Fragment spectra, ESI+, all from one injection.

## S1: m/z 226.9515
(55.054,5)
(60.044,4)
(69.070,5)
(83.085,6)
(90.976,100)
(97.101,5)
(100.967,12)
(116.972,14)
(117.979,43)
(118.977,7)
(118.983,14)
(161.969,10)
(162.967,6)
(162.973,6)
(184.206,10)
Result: Likely inorganic or metal-containing ion. Estimated probability 0.80. RT 622 s.

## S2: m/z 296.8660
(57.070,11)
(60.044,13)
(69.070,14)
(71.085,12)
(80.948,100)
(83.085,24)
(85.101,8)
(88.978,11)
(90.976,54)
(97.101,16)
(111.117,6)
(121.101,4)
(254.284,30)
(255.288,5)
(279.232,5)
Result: No confident match or formula. RT 623 s.

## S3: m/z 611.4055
(241.086,5) [C15H13O3+]
(259.096,26) [C15H15O4+]
(271.096,49) [C16H15O4+]
(273.112,100) [C16H17O4+]
(442.259,6) [C26H36NO5+]
Result: [M+H]+ of C36H54N2O6, probably 6'',7''-dihydro-5',5'''-dicapsaicin, COc1cc(CNC(=O)CCCCC=CC(C)C)cc(-c2cc(CNC(=O)CCCCCCC(C)C)cc(OC)c2O)c1O. Class: Benzene and substituted derivatives. Estimated probability 0.72. RT 623 s.
Structure candidates for C36H54N2O6 [M+H]+, most likely first: 6'',7''-dihydro-5',5'''-dicapsaicin, COc1cc(CNC(=O)CCCCC=CC(C)C)cc(-c2cc(CNC(=O)CCCCCCC(C)C)cc(OC)c2O)c1O, p=0.72; something else, p=0.28

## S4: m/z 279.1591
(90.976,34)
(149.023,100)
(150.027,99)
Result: [M+H]+ of C16H22O4; a weak lead is Dibutyl phthalate, CCCCOC(=O)c1ccccc1C(=O)OCCCC or something close to it. Some main peaks are unassigned, so the spectrum may be mixed. RT 624 s.

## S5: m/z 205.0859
(57.070,9) [C4H9+]
(121.028,11) [C7H5O2+]
(149.023,100) [C8H5O3+]
Result: [M+H-H2O]+ of C12H14O4, probably Monobutyl phthalate, CCCCOC(=O)c1ccccc1C(=O)O. Class: Benzene and substituted derivatives. Estimated probability 0.82. RT 624 s.
Structure candidates for C12H14O4 [M+H-H2O]+, most likely first: Monobutyl phthalate, CCCCOC(=O)c1ccccc1C(=O)O, p=0.82; something else, p=0.18

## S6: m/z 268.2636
(55.054,19) [C4H7+]
(57.070,23) [C4H9+]
(60.044,23) [C2H6NO+]
(69.070,44) [C5H9+]
(71.085,10) [C5H11+]
(81.070,4) [C6H9+]
(83.085,41) [C6H11+]
(85.101,9) [C6H13+]
(86.096,3) [C5H12N+]
(90.976,30)
(97.101,19) [C7H13+]
(111.117,12) [C8H15+]
(123.079,3)
(125.132,6) [C9H17+]
(139.148,4) [C10H19+]
(147.850,3)
(150.945,3)
(158.964,3)
(187.208,3)
(200.862,3)
(226.253,62) [C15H32N+]
(268.263,100) [C17H34NO+ (precursor)]
Result: Best ion formula, uncertain: C17H34NO+. Estimated probability 0.88. RT 626 s.

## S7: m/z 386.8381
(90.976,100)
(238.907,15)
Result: Likely inorganic or metal-containing ion. Estimated probability 0.80. RT 628 s.

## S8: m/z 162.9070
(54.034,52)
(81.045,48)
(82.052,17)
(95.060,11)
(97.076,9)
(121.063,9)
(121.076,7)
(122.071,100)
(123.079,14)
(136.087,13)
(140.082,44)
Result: No confident match or formula. RT 629 s.

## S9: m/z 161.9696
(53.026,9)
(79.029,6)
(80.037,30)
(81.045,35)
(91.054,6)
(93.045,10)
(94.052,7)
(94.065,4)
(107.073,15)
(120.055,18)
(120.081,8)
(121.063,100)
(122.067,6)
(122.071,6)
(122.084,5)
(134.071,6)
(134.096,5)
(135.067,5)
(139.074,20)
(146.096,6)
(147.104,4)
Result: Unassigned. RT 629 s.

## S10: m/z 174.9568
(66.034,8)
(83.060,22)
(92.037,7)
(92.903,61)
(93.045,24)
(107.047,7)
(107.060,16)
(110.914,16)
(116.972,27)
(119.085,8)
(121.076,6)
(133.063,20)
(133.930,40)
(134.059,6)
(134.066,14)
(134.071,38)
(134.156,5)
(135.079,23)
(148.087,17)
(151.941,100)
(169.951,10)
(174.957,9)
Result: Likely inorganic or metal-containing ion. A better scan would help confirm this. Estimated probability 0.78. RT 630 s.

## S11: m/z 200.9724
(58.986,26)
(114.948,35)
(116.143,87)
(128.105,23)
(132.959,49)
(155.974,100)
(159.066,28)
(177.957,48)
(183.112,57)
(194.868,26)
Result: Unassigned. RT 630 s.

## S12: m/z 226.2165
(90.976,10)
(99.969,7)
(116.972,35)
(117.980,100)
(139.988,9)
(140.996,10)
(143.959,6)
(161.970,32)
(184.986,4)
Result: Best ion formula, uncertain: C14H28NO+. The call may need more than this one scan. Some main peaks are unassigned, so the spectrum may be mixed. RT 633 s.

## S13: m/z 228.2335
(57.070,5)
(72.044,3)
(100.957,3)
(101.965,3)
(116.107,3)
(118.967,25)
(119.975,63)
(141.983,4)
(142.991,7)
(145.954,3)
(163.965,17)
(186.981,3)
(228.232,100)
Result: Likely inorganic or metal-containing ion. Estimated probability 0.80. RT 635 s.

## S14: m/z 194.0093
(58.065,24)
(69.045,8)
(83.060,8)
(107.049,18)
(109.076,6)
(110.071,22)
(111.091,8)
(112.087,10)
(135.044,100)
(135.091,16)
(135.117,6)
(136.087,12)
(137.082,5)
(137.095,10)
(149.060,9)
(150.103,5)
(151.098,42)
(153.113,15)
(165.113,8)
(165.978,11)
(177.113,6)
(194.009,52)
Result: Best ion formula, uncertain: C9H8NS2+. The call may need more than this one scan. Some main peaks are unassigned, so the spectrum may be mixed. RT 637 s.

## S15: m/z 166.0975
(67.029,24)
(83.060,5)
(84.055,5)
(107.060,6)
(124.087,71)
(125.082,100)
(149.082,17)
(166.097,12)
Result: C8H12N3O+; most likely C8H11N3O as [M+H]+. No structure assigned. RT 640 s.

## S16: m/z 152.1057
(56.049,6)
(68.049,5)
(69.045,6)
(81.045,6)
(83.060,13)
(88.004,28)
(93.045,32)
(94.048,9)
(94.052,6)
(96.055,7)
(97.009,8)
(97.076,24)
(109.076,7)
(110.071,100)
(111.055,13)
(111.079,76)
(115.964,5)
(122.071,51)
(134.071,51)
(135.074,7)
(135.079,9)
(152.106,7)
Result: No confident match or formula. RT 646 s.

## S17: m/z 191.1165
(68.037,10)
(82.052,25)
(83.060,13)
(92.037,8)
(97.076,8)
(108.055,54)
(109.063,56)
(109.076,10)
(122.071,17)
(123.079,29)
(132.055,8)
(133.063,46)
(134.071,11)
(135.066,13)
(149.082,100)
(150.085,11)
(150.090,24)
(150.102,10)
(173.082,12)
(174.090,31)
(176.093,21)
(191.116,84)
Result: Precursor loses NH3 to 174.090. RT 648 s.

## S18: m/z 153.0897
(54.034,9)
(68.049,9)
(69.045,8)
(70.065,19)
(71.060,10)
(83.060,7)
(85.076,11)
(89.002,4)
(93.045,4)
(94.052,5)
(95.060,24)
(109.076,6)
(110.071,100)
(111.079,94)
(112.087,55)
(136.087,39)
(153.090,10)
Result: Precursor loses C2H2O to 111.079. RT 650 s.

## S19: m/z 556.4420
(85.101,15) [C6H13+]
(87.044,8) [C4H7O2+]
(89.059,100) [C4H9O2+]
(101.899,6)
(117.091,9) [C6H13O2+]
(133.086,45) [C6H13O3+]
(177.112,23) [C8H17O4+]
(213.220,5) [C14H29O+]
(257.248,9) [C16H33O2+]
(284.815,10)
(340.742,6)
(371.228,10) [C16H35O9+]
(539.416,23)
(556.439,6) [C28H62NO9+ (precursor)]
Result: [M+NH4]+ of C28H58O9; a weak lead is Octaethylene glycol monododecyl ether, CCCCCCCCCCCCOCCOCCOCCOCCOCCOCCOCCOCCO or something close to it. Class: Organooxygen compounds. Estimated probability 0.57. RT 651 s.
Structure candidates for C28H58O9 [M+NH4]+, most likely first: Octaethylene glycol monododecyl ether, CCCCCCCCCCCCOCCOCCOCCOCCOCCOCCOCCOCCO, p=0.57; something else, p=0.43

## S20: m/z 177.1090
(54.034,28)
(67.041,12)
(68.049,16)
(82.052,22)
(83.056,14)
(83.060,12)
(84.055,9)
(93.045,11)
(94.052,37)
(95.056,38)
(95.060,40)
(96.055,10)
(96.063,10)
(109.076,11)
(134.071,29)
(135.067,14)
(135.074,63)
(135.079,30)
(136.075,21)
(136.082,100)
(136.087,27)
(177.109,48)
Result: No confident match or formula. RT 651 s.

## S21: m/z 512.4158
(71.085,22) [C5H11+]
(73.065,9) [C4H9O+]
(85.101,14) [C6H13+]
(89.059,100) [C4H9O2+]
(97.101,6) [C7H13+]
(99.116,5) [C7H15+]
(133.086,78) [C6H13O3+]
(156.967,5)
(177.112,25) [C8H17O4+]
(213.221,6) [C14H29O+]
(221.138,7) [C10H21O5+]
(253.255,5)
(257.247,14) [C16H33O2+]
(292.294,5)
(301.273,10)
(327.201,16) [C14H31O8+]
(376.838,6)
(495.389,76) [C26H55O8+]
(512.415,25) [C26H58NO8+ (precursor)]
Result: [M+NH4]+ of C26H54O8; a weak lead is Dodecylheptaglycol, CCCCCCCCCCCCOCCOCCOCCOCCOCCOCCOCCO or something close to it. Class: Organooxygen compounds. Estimated probability 0.68. RT 652 s.
Structure candidates for C26H54O8 [M+NH4]+, most likely first: Dodecylheptaglycol, CCCCCCCCCCCCOCCOCCOCCOCCOCCOCCOCCO, p=0.68; something else, p=0.32

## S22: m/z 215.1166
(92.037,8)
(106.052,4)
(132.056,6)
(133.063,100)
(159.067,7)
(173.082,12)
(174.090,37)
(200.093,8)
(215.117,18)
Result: No confident match or formula. RT 652 s.

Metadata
Acquired on: Orbitrap Fusion Lumos
Study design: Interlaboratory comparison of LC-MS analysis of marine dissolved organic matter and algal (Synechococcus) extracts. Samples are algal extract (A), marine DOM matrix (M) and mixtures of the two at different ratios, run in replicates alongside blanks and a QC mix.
Run type: pooled QC
Method: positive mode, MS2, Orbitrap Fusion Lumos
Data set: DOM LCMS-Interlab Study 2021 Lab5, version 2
